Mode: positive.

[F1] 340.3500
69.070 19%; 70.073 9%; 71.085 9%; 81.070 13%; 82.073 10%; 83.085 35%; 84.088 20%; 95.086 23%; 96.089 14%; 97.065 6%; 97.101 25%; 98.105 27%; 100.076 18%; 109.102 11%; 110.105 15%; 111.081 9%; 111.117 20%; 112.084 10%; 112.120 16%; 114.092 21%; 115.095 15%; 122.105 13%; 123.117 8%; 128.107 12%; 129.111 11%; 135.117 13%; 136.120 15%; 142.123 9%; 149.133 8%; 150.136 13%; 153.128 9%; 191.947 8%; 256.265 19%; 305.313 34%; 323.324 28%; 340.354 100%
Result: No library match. No formula scored well. Mass differences fit NH3 to 323.324, H2O + NH3 to 305.313. Fragments with one fitting formula: 135.117 C10H15+, 128.107 C7H14NO+, 123.117 C9H15+, 114.092 C6H12NO+, 111.117 C8H15+, 111.081 C7H11O+, 109.102 C8H13+, 100.076 C5H10NO+, 97.101 C7H13+, 97.065 C6H9O+, 95.086 C7H11+, 83.085 C6H11+, 81.070 C6H9+, 71.085 C5H11+, 69.070 C5H9+. RT 22.2 min.

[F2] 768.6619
69.070 6% [C5H9+]; 83.085 9% [C6H11+]; 97.101 11% [C7H13+]; 111.117 8% [C8H15+]; 124.040 4% [C6H6NO2+]; 126.055 34% [C6H8NO2+]; 348.327 12% [C23H42NO+]; 358.310 8% [C24H40NO+]; 376.258 4%; 376.321 100% [C24H42NO2+]; 377.323 8%
Result: Tentative composition C48H86N3O4+. RT 22.1 min.

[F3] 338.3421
57.070 18% [C4H9+]; 67.054 12% [C5H7+]; 69.070 57% [C5H9+]; 71.085 34% [C5H11+]; 81.070 43% [C6H9+]; 83.085 84% [C6H11+]; 85.101 21% [C6H13+]; 93.070 17% [C7H9+]; 95.085 66% [C7H11+]; 97.065 26% [C6H9O+]; 97.101 100% [C7H13+]; 100.076 42% [C5H10NO+]; 107.085 25% [C8H11+]; 109.101 49% [C8H13+]; 111.080 28% [C7H11O+]; 111.117 49% [C8H15+]; 114.091 45% [C6H12NO+]; 121.101 46% [C9H13+]; 123.117 25% [C9H15+]; 125.096 33% [C8H13O+]; 125.132 16% [C9H17+]; 128.107 36% [C7H14NO+]; 135.117 63% [C10H15+]; 137.133 12% [C10H17+]; 139.112 26% [C9H15O+]; 142.123 20% [C8H16NO+]; 149.133 52% [C11H17+]; 153.127 17% [C10H17O+]; 156.138 14% [C9H18NO+]; 163.148 29% [C12H19+]; 167.143 12% [C11H19O+]; 177.164 16% [C13H21+]; 191.180 13%; 303.305 43% [C22H39+]; 321.316 29% [C22H41O+]; 338.342 57% [C22H44NO+ (precursor)]
Result: Ion C22H44NO+, likely [M+H]+ of C22H43NO; structure open. RT 22.3 min.

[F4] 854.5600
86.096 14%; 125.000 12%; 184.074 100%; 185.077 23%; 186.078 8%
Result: Tentative composition C50H79NO8P+. What was isolated is the M+2 isotope of that ion. RT 22.0 min.

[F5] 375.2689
69.067 5%; 69.071 14%; 111.117 6% [C8H15+]; 155.087 2%; 181.102 2% [C14H13+]; 205.102 2% [C16H13+]; 207.118 2%; 209.133 3% [C16H17+]; 221.133 3% [C17H17+]; 231.118 2% [C18H15+]; 232.125 2%; 236.157 3%; 237.128 3% [C17H17O+]; 245.134 2%; 247.148 8% [C19H19+]; 248.119 2%; 249.128 16% [C18H17O+]; 261.165 2%; 263.143 8% [C19H19O+]; 264.151 42% [C19H20O+•]; 265.159 12% [C19H21O+]; 375.269 100% [C27H35O+ (precursor)]
Result: Tentative composition C27H35O+. RT 22.4 min.

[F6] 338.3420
57.070 17% [C4H9+]; 67.054 12% [C5H7+]; 69.070 56% [C5H9+]; 71.085 31% [C5H11+]; 81.070 42% [C6H9+]; 83.085 88% [C6H11+]; 85.101 25% [C6H13+]; 86.060 12% [C4H8NO+]; 93.070 16% [C7H9+]; 95.086 56% [C7H11+]; 97.065 29% [C6H9O+]; 97.101 100% [C7H13+]; 100.076 37% [C5H10NO+]; 107.086 25% [C8H11+]; 109.101 44% [C8H13+]; 111.081 33% [C7H11O+]; 111.117 51% [C8H15+]; 114.091 52% [C6H12NO+]; 121.101 41% [C9H13+]; 123.117 24% [C9H15+]; 125.096 28% [C8H13O+]; 125.133 15% [C9H17+]; 128.107 36% [C7H14NO+]; 135.117 54% [C10H15+]; 137.133 13% [C10H17+]; 139.112 22% [C9H15O+]; 142.123 21% [C8H16NO+]; 149.133 45% [C11H17+]; 153.128 16% [C10H17O+]; 156.139 14% [C9H18NO+]; 163.148 27% [C12H19+]; 177.164 18% [C13H21+]; 191.180 12%; 303.305 38% [C22H39+]; 321.315 27% [C22H41O+]; 338.342 66% [C22H44NO+ (precursor)]
Result: Ion C22H44NO+, likely [M+H]+ of C22H43NO; structure open. Class: Fatty Acyls. RT 22.1 min.

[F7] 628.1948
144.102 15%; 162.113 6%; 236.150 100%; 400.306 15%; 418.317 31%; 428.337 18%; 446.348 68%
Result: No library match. No formula scored well. Fragments with one fitting formula: 162.113 C7H16NO3+, 144.102 C7H14NO2+. RT 21.7 min.

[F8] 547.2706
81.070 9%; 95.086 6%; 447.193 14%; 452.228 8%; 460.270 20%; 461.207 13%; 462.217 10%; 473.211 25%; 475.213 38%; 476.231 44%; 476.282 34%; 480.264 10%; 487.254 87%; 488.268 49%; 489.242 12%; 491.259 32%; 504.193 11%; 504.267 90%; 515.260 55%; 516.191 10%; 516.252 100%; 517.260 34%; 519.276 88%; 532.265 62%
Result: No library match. No formula scored well. Mass differences fit CO to 519.276, CH2O to 517.260. Fragments with one fitting formula: 95.086 C7H11+, 81.070 C6H9+. RT 22.2 min.

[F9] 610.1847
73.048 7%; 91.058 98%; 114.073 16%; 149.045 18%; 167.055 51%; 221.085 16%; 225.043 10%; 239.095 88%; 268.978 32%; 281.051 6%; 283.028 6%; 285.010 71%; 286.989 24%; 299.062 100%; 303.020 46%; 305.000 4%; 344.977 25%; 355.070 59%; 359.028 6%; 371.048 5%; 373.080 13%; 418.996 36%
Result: Likely siloxane background ion. RT 22.5 min.

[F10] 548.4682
60.044 12% [C2H6NO+]; 67.054 16% [C5H7+]; 69.070 11% [C5H9+]; 79.054 12% [C6H7+]; 81.070 29% [C6H9+]; 83.085 23% [C6H11+]; 91.055 14% [C7H7+]; 93.070 12% [C7H9+]; 95.086 40% [C7H11+]; 105.070 20% [C8H9+]; 107.085 22% [C8H11+]; 109.101 28% [C8H13+]; 117.070 13% [C9H9+]; 119.086 30% [C9H11+]; 121.101 24% [C9H13+]; 123.117 18% [C9H15+]; 131.086 37% [C10H11+]; 133.101 22% [C10H13+]; 135.117 22% [C10H15+]; 145.101 30% [C11H13+]; 147.117 10% [C11H15+]; 159.117 23% [C12H15+]; 161.133 13% [C12H17+]; 217.195 31% [C16H25+]; 235.207 19%; 243.211 41% [C18H27+]; 252.232 63% [C16H30NO+]; 260.238 100% [C18H30N+]; 261.223 22%; 278.249 47% [C18H32NO+]; 290.250 10%; 294.243 21% [C18H32NO2+]; 296.259 38% [C18H34NO2+]; 494.445 10%; 512.463 25%; 530.474 64%
Result: Tentatively the lipid Cer 34:4;O3 (C34H61NO4, [M+H]+). RT 22.6 min.

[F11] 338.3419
57.070 23% [C4H9+]; 69.070 56% [C5H9+]; 71.085 37% [C5H11+]; 81.070 47% [C6H9+]; 83.085 88% [C6H11+]; 85.101 21% [C6H13+]; 86.060 19% [C4H8NO+]; 93.070 18% [C7H9+]; 95.085 68% [C7H11+]; 97.065 26% [C6H9O+]; 97.101 100% [C7H13+]; 100.076 37% [C5H10NO+]; 107.085 26% [C8H11+]; 109.101 49% [C8H13+]; 111.080 33% [C7H11O+]; 111.117 53% [C8H15+]; 114.091 50% [C6H12NO+]; 121.101 50% [C9H13+]; 123.117 30% [C9H15+]; 125.096 31% [C8H13O+]; 125.133 16% [C9H17+]; 128.107 35% [C7H14NO+]; 135.117 60% [C10H15+]; 137.133 17% [C10H17+]; 139.112 26% [C9H15O+]; 142.123 21% [C8H16NO+]; 149.133 55% [C11H17+]; 153.128 17% [C10H17O+]; 156.139 17% [C9H18NO+]; 163.148 34% [C12H19+]; 177.164 20% [C13H21+]; 191.180 17%; 205.196 13%; 303.305 44% [C22H39+]; 321.317 29%; 338.342 51% [C22H44NO+ (precursor)]
Result: Ion C22H44NO+, likely [M+H]+ of C22H43NO; structure open. RT 22.3 min.

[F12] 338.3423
57.069 21% [C4H9+]; 69.070 41% [C5H9+]; 71.085 35% [C5H11+]; 81.070 34% [C6H9+]; 83.085 68% [C6H11+]; 85.101 20% [C6H13+]; 86.060 12% [C4H8NO+]; 93.070 17% [C7H9+]; 95.085 55% [C7H11+]; 97.064 32% [C6H9O+]; 97.101 84% [C7H13+]; 100.075 28% [C5H10NO+]; 107.085 24% [C8H11+]; 109.101 27% [C8H13+]; 111.081 29% [C7H11O+]; 111.117 44% [C8H15+]; 114.091 49% [C6H12NO+]; 121.101 44% [C9H13+]; 123.117 28% [C9H15+]; 125.096 23% [C8H13O+]; 125.132 13% [C9H17+]; 128.107 37% [C7H14NO+]; 135.117 52% [C10H15+]; 137.132 13% [C10H17+]; 139.111 24% [C9H15O+]; 142.123 24% [C8H16NO+]; 149.132 48% [C11H17+]; 153.127 16% [C10H17O+]; 163.148 28% [C12H19+]; 167.143 20% [C11H19O+]; 177.163 16% [C13H21+]; 191.180 10%; 205.195 11%; 303.304 46% [C22H39+]; 321.316 23% [C22H41O+]; 338.341 100% [C22H44NO+ (precursor)]
Result: Ion C22H44NO+, likely [M+H]+ of C22H43NO; structure open. Class: Fatty Acyls. RT 22.4 min.

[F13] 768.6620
69.070 5% [C5H9+]; 83.086 9% [C6H11+]; 97.101 12% [C7H13+]; 111.117 7% [C8H15+]; 124.039 4% [C6H6NO2+]; 126.055 40% [C6H8NO2+]; 348.327 11% [C23H42NO+]; 358.313 8%; 376.280 4%; 376.322 100% [C24H42NO2+]; 377.325 16%
Result: Tentative composition C48H86N3O4+. RT 22.3 min.

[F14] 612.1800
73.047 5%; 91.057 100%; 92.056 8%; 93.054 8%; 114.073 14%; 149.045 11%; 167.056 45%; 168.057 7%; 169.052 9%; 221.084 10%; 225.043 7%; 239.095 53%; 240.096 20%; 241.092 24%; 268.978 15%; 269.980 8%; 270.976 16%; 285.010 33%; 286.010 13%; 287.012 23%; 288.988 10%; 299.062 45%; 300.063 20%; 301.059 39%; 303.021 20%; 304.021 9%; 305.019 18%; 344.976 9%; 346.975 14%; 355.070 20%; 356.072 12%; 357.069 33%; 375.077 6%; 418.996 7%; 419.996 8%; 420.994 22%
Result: Likely siloxane background ion. A better scan would help confirm this. RT 22.5 min.

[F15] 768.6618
69.070 6% [C5H9+]; 83.085 9% [C6H11+]; 97.101 9% [C7H13+]; 111.117 6% [C8H15+]; 124.039 5% [C6H6NO2+]; 126.055 39% [C6H8NO2+]; 348.326 11% [C23H42NO+]; 358.312 7% [C24H40NO+]; 376.322 100% [C24H42NO2+]; 377.325 15%
Result: Tentative composition C48H86N3O4+. RT 22.4 min.

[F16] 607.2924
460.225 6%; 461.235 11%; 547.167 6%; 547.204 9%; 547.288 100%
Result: Tentative composition C36H39N4O5+. A better scan would help confirm this. RT 22.0 min.

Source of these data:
Source given for the study: environmental samples
Acquired on: Q Exactive
Preparation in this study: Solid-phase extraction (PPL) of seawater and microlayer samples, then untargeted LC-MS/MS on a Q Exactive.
Material: total organic matter
Extract: solid-phase extraction (PPL)
Setting: seaspray mesocosm
Study: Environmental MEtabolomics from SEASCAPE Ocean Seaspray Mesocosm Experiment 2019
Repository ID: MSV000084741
